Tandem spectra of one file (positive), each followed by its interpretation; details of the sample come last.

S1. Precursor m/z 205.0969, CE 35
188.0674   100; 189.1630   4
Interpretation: Ion formula probably C11H13N2O2+. This scan alone may not settle the call. Retention time: 17.2 min.

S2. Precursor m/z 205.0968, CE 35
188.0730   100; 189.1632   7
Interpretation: Ion formula probably C11H13N2O2+. This scan alone may not settle the call. Retention time: 17.3 min.

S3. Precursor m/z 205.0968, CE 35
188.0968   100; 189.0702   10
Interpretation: Ion formula probably C11H13N2O2+. This scan alone may not settle the call. Some main peaks are unassigned, so the spectrum may be mixed. Retention time: 17.3 min.

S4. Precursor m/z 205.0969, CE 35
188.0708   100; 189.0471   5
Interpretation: Ion formula C11H13N2O2+; adduct and structure open. Retention time: 17.3 min.
Annotated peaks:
188.0708 C11H10NO2+ (loss of NH3)

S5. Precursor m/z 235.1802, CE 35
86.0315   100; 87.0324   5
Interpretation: Ion formula probably C14H23N2O+. Some main peaks are unassigned, so the spectrum may be mixed. Retention time: 17.2 min.

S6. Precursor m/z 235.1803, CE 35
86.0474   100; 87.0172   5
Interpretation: Ion formula probably C14H23N2O+. Retention time: 17.3 min.

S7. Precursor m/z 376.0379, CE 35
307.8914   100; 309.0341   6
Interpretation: Ion formula C15H17Cl3N3O2+; adduct and structure open. This scan alone may not settle the call. Some main peaks are unassigned, so the spectrum may be mixed. Retention time: 17.2 min.

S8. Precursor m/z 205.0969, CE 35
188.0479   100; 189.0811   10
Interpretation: Ion formula probably C11H13N2O2+. This scan alone may not settle the call. Some main peaks are unassigned, so the spectrum may be mixed. Retention time: 17.3 min.

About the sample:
Species named by the depositors: Cucurbita maxima
MS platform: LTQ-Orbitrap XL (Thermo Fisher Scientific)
This injection: organism: Cucurbita maxima; treatment: boiled; tissue: fruit; isolate: KDRI2022_SE67_CM0001
Dataset: LC-MS analysis of boiled squash
